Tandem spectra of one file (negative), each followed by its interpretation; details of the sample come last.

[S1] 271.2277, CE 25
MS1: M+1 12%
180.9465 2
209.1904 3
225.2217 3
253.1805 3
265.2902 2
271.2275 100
Ion formula C16H31O3-; adduct and structure open. tR 19.8 min.

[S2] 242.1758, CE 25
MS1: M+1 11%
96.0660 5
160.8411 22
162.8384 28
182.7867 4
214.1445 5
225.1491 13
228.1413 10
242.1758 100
Neutral losses: NH3 to 225.1491, C2H4 to 214.1445. tR 19.8 min.

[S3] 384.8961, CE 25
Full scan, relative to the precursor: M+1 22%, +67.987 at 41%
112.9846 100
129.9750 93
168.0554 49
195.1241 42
Likely inorganic or metal-containing ion. A better scan would help confirm this. tR 19.8 min.

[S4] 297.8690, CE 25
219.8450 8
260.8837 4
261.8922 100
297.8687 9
Likely inorganic or metal-containing ion. tR 19.8 min.

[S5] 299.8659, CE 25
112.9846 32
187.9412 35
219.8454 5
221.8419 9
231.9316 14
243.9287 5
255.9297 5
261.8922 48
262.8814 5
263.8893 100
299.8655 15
Likely inorganic or metal-containing ion. tR 19.8 min.

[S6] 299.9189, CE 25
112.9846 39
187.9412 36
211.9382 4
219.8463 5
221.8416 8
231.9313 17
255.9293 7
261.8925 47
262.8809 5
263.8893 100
Likely inorganic or metal-containing ion. The spectrum may be mixed. tR 19.8 min.

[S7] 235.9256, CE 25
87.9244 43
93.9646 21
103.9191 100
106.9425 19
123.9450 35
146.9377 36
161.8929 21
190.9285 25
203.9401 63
Likely inorganic or metal-containing ion. The spectrum may be mixed. tR 19.8 min.

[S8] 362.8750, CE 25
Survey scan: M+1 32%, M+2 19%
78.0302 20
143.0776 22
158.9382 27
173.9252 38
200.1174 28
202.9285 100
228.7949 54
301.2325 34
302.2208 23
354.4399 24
Likely inorganic or metal-containing ion. A better scan would help confirm this. tR 19.8 min.

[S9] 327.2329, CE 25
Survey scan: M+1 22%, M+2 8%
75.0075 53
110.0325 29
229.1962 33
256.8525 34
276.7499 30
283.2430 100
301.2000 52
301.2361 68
Ion formula C22H31O2-; adduct and structure open. May be an in-source fragment. tR 19.8 min.

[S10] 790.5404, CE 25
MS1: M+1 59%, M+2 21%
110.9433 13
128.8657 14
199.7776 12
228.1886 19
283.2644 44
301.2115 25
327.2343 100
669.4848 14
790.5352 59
Ion formula probably C45H77NO8P-. tR 19.8 min.

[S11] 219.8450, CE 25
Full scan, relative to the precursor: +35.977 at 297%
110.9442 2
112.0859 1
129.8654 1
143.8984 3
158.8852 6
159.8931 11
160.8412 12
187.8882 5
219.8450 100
Likely inorganic or metal-containing ion. tR 19.9 min.

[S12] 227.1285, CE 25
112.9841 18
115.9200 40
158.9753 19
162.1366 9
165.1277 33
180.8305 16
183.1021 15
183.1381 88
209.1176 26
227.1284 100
A weak lead: FA 12:2;O2, C12H20O4, [M-H]-. The spectrum may be mixed. tR 19.9 min.
Peak assignments: m/z 227.1284 C12H19O4- precursor; m/z 209.1176 C12H17O3- (H2O lost); m/z 183.1381 C11H19O2- (CO2 lost); m/z 183.1021 C10H15O3- (C2H4O lost); m/z 165.1277 C11H17O- (CH2O3 lost)

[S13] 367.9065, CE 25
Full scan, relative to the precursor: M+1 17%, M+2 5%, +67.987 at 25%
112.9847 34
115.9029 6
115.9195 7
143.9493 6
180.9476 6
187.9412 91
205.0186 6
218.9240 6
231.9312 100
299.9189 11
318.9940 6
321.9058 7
Likely inorganic or metal-containing ion. tR 19.9 min.

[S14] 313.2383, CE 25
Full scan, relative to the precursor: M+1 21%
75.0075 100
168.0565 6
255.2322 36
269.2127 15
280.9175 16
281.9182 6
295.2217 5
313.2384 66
C18H33O4-; most likely C18H34O4 as [M-H]-. No structure assigned. tR 19.9 min.

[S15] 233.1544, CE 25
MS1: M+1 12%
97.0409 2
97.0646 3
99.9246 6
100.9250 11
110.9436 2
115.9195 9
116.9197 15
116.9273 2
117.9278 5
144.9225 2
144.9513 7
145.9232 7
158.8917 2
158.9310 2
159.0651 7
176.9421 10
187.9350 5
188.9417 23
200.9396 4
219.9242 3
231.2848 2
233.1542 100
Likely inorganic or metal-containing ion. tR 19.9 min.

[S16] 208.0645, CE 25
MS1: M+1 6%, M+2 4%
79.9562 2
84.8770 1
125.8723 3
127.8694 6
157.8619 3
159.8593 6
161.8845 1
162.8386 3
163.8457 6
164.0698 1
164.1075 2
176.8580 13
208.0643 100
Likely inorganic or metal-containing ion. tR 19.9 min.

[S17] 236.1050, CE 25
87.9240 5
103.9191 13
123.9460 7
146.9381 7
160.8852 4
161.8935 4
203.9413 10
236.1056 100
Likely inorganic or metal-containing ion. The spectrum may be mixed. tR 19.9 min.

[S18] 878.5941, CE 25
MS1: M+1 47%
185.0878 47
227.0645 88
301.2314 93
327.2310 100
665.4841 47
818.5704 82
C49H85NO10P-; most likely C48H84NO8P as [M+HCOO]-. No structure assigned. tR 19.9 min.

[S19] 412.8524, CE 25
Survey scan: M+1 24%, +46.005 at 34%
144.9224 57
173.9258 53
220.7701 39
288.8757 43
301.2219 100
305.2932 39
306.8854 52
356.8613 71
Likely inorganic or metal-containing ion. tR 19.9 min.

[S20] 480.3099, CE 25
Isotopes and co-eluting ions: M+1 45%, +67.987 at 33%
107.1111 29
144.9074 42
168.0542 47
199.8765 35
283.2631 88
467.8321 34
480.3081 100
A weak lead: LPE 18:0, C23H48NO7P, [M-H]-. tR 19.9 min.

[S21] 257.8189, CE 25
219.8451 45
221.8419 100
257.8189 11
Likely inorganic or metal-containing ion. tR 19.9 min.

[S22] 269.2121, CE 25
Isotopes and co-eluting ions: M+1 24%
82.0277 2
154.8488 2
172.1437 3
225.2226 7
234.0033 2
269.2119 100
Ion formula probably C16H29O3-. tR 19.9 min.

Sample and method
Organism or sample type: Mus musculus
Mass spectrometer: Thermo Q Exactive Plus Orbitrap
Preparation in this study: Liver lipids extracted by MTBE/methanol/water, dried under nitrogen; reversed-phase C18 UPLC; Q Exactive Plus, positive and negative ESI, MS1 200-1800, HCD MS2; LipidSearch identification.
This injection: material: liver; genotype: wild type; method: negative mode, reversed phase C18; treatment: 24 h fasting, no NAC; chromatography: Reversed phase; ACQUITY UPLC CSH C18 (100 x 2.1mm,1.7um)
Dataset: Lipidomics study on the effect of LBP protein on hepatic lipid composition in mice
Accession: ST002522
